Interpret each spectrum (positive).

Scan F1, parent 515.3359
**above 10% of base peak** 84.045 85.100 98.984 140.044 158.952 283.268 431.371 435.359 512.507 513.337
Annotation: Small ions: 140.044 C5H6N3O2+, 85.100 C6H13+. RT 9.4 min.

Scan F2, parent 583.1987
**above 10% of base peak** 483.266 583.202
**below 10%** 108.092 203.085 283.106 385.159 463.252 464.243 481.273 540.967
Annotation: Not annotated. RT 2.5 min.

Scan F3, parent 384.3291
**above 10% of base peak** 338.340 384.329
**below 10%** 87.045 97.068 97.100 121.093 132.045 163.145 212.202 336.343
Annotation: Small ions: 87.045 C4H7O2+. RT 8.3 min.

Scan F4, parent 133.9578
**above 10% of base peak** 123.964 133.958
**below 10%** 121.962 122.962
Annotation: Likely inorganic or metal-containing ion. Estimated probability 0.80. RT 10.5 min.

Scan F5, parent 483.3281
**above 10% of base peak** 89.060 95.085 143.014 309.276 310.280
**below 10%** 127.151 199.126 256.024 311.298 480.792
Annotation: Small ions: 95.085 C7H11+, 89.060 C4H9O2+. Possible markers: 89.060 (polyethylene glycol unit). RT 7.5 min.

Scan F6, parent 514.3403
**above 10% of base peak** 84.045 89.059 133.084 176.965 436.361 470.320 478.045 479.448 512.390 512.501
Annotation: Small ions: 89.059 C4H9O2+, 84.045 C4H6NO+. Possible markers: 89.059 (polyethylene glycol unit), 84.045 (glutamate or glutamine fragment). RT 9.2 min.

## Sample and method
Sample origin: Homo sapiens
Acquired on: maXis impact HD
Material: stool (fecal swab)
Extract: 90% ethanol-water
Method: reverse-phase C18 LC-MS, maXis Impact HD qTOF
Title: American Gut Phase 1 - Metabolomics
Repository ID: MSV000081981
